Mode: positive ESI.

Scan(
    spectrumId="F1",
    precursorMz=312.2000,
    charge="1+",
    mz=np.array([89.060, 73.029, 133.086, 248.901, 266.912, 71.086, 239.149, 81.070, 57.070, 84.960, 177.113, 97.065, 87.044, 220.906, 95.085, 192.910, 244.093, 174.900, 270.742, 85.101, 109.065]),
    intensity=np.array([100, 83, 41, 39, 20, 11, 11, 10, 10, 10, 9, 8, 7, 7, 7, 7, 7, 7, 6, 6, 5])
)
Likely formula C13H26O7 ([M+NH4]+, ion C13H30NO7+). Observed at 9 s.
Candidates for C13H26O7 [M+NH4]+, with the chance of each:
O=CCCOCCOCCOCCOCCOCCO (in silico) (17%)
OCCOCCOCCOCCOCCOCC1CO1 (6%)
none of these (77%)
Assigned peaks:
57.070 = C4H9+
71.086 = C5H11+
73.029 = C3H5O2+
81.070 = C6H9+
85.101 = C6H13+
87.044 = C4H7O2+
89.060 = C4H9O2+
95.085 = C7H11+
97.065 = C6H9O+
109.065 = C7H9O+
133.086 = C6H13O3+
177.113 = C8H17O4+
239.149 = C10H23O6+ (C3H7NO lost)

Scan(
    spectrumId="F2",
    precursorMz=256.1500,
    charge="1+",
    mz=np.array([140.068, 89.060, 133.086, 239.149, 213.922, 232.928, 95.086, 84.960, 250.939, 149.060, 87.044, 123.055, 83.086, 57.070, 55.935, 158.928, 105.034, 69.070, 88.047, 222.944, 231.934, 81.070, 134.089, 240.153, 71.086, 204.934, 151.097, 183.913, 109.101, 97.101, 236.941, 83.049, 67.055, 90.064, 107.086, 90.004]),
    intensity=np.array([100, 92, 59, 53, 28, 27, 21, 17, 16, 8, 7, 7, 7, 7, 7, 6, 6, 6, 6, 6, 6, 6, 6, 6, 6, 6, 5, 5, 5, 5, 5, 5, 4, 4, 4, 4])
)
By mass alone: 123.055 C6H7N2O+, 89.060 C4H9O2+, 83.086 C6H11+, 81.070 C6H9+, 71.086 C5H11+, 69.070 C5H9+, 57.070 C4H9+. Often a marker: 89.060 (polyethylene glycol unit); isomers are possible. Observed at 9 s.

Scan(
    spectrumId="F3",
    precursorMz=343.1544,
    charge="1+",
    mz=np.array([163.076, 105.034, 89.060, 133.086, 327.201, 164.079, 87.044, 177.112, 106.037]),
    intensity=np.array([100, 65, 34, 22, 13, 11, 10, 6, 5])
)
Tentatively Di(propylene glycol) dibenzoate, CC(COCC(C)OC(=O)c1ccccc1)OC(=O)c1ccccc1 (C20H22O5, [M+H]+). Likely class: Benzene and substituted derivatives. Observed at 9 s.
Candidates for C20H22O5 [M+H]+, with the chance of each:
Di(propylene glycol) dibenzoate, CC(COCC(C)OC(=O)c1ccccc1)OC(=O)c1ccccc1 (58%)
2-(2-benzoyloxypropoxy)propyl benzoate, CC(COC(=O)c1ccccc1)OCC(C)OC(=O)c1ccccc1 (11%)
3-(3-benzoyloxypropoxy)propyl benzoate, O=C(OCCCOCCCOC(=O)c1ccccc1)c1ccccc1 (10%)
2-(1-benzoyloxypropan-2-yloxy)propyl benzoate, CC(COC(=O)c1ccccc1)OC(C)COC(=O)c1ccccc1 (9%)
none of these (12%)
Assigned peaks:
87.044 = C4H7O2+
105.034 = C7H5O+
163.076 = C10H11O2+

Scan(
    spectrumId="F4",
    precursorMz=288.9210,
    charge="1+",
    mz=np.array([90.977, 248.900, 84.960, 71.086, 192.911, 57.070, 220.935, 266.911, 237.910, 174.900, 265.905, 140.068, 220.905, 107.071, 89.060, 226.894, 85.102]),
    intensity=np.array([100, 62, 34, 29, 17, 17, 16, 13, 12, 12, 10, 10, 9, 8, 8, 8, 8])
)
Likely inorganic or metal-containing ion. Observed at 10 s.

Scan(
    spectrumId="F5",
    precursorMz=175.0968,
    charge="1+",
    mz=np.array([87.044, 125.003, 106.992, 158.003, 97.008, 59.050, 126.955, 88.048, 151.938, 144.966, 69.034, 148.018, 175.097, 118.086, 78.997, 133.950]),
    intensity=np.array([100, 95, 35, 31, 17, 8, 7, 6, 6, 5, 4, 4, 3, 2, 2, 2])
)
Likely formula C8H14O4 ([M+H]+, ion C8H15O4+). Some main peaks are unassigned, so the spectrum may be mixed. Observed at 11 s.

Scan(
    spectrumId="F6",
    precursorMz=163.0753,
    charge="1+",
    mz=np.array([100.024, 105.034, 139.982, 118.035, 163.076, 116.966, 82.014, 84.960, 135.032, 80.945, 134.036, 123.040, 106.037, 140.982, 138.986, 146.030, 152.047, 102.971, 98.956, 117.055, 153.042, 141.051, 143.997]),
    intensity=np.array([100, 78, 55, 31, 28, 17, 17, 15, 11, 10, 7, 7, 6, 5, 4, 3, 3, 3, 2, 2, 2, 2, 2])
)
Ion formula probably C10H11O2+. Possibly formed in the source. Some main peaks are unassigned, so the spectrum may be mixed. Observed at 14 s.

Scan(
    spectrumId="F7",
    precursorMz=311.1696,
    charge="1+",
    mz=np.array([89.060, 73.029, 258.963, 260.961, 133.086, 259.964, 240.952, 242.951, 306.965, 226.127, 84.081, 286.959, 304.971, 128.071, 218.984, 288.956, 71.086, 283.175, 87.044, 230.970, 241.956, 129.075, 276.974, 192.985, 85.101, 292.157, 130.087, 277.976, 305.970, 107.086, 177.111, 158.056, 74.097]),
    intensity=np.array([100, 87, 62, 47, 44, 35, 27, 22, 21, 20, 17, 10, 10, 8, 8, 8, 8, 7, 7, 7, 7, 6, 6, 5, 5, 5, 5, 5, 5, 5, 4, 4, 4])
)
By mass alone: 128.071 C6H10NO2+, 89.060 C4H9O2+, 87.044 C4H7O2+, 85.101 C6H13+, 84.081 C5H10N+, 73.029 C3H5O2+, 71.086 C5H11+. Often a marker: 89.060 (polyethylene glycol unit), 84.081 (lysine or pipecolate immonium); isomers are possible. Observed at 14 s.

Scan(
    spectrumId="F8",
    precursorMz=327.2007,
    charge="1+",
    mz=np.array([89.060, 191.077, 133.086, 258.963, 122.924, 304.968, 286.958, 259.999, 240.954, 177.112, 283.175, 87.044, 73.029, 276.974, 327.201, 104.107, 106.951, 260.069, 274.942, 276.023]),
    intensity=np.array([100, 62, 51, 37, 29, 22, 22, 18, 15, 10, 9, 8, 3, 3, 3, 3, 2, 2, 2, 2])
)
Ion formula probably C14H31O8+. This scan alone may not settle the call. Observed at 15 s.

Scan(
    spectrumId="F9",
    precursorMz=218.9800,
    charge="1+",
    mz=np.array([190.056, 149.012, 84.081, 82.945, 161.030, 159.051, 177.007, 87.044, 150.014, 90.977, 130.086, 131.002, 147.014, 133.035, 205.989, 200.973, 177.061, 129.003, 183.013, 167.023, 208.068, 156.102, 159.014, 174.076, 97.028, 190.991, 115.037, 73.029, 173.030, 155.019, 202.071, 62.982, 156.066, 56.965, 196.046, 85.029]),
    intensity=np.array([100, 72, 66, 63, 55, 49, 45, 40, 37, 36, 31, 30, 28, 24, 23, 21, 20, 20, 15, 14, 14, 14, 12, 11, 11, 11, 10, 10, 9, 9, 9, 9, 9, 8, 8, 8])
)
Likely inorganic or metal-containing ion. This scan alone may not settle the call. Observed at 15 s.

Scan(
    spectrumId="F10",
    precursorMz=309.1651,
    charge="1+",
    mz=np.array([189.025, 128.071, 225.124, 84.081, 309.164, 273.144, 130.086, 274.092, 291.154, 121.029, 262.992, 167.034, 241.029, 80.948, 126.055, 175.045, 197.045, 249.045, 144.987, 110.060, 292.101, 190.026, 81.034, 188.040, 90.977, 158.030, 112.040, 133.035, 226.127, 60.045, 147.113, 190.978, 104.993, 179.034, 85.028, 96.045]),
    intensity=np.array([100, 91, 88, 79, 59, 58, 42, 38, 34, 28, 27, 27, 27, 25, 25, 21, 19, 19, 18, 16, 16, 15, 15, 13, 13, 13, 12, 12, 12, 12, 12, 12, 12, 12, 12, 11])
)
Composition C12H25N2O7+; not identified further. Observed at 15 s.
Assigned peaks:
60.045 = C2H6NO+
81.034 = C5H5O+
84.081 = C5H10N+
85.028 = C4H5O2+
96.045 = C5H6NO+
110.060 = C6H8NO+
112.040 = C5H6NO2+
121.029 = C7H5O2+
126.055 = C6H8NO2+
128.071 = C6H10NO2+
130.086 = C6H12NO2+
144.987 = C3HN2O5+
147.113 = C6H15N2O2+
158.030 = C2H8NO7+
167.034 = C8H7O4+
225.124 = C11H17N2O3+ (CH8O4 lost)
273.144 = C12H21N2O5+ (2 H2O lost)
291.154 = C12H23N2O6+ (H2O lost)
309.164 = precursor

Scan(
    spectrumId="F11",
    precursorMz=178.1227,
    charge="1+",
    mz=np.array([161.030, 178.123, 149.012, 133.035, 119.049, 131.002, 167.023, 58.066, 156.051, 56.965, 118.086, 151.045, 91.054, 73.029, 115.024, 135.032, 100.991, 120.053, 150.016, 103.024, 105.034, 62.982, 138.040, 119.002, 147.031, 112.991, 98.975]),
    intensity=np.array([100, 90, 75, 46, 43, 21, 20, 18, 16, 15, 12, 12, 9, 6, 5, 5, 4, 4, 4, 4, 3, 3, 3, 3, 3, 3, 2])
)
Ion formula probably C11H16NO+. Some main peaks are unassigned, so the spectrum may be mixed. Observed at 15 s.

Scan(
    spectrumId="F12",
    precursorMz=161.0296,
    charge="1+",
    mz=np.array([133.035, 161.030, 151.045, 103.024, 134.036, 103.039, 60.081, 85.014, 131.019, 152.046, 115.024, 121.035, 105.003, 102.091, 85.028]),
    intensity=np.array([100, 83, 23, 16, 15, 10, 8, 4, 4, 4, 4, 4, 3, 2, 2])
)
Probably not a sample metabolite as such: magnesium adduct ion, MgC4H9O5+. Observed at 15 s.

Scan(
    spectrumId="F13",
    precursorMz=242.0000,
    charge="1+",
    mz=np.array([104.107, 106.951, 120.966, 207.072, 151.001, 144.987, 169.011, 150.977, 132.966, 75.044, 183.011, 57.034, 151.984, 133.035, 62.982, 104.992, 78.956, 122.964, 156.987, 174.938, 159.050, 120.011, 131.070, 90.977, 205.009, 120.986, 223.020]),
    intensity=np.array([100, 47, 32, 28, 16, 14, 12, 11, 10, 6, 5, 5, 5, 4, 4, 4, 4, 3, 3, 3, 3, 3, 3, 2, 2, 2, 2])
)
Likely inorganic or metal-containing ion. This scan alone may not settle the call. Observed at 16 s.

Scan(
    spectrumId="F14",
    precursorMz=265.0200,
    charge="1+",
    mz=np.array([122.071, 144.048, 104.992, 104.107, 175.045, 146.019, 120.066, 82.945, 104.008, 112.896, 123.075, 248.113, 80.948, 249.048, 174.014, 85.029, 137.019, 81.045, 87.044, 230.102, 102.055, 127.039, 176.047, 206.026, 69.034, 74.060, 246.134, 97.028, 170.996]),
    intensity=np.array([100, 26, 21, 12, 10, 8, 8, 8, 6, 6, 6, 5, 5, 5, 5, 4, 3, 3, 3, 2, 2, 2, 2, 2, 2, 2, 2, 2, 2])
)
Likely inorganic or metal-containing ion. This scan alone may not settle the call. Observed at 16 s.

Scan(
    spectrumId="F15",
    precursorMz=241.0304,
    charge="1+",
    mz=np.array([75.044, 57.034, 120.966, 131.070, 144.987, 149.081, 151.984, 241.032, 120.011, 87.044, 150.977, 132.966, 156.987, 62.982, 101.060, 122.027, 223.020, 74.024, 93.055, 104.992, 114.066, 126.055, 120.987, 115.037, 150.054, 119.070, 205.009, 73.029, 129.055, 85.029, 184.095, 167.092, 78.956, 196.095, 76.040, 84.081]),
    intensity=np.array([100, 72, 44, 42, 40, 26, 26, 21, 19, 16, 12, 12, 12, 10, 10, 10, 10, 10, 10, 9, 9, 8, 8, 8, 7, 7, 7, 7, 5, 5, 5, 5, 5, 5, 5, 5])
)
By mass alone: 129.055 C6H9O3+, 101.060 C5H9O2+, 87.044 C4H7O2+, 85.029 C4H5O2+, 75.044 C3H7O2+, 73.029 C3H5O2+. Observed at 16 s.

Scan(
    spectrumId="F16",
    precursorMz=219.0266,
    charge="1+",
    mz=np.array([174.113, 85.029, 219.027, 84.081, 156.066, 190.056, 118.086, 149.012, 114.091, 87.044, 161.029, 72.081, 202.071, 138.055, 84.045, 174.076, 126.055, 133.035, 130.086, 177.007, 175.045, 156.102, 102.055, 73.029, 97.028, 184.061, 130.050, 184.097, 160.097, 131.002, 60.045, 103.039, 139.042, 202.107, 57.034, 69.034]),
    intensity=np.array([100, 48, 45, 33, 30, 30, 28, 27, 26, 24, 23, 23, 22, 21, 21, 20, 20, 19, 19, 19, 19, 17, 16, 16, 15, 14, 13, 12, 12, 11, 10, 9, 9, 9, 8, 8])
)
By mass alone: 130.050 C5H8NO3+, 102.055 C4H8NO2+, 85.029 C4H5O2+, 84.045 C4H6NO+, 73.029 C3H5O2+, 69.034 C4H5O+, 60.045 C2H6NO+, 57.034 C3H5O+. Often a marker: 84.045 (glutamate or glutamine fragment); isomers are possible. Observed at 17 s.

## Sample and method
Source: Homo sapiens
Mass spectrometer: Q Exactive
Time: day 6
Extract: ethanol-water (9:1)
Method: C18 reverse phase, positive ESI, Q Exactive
Material: feces
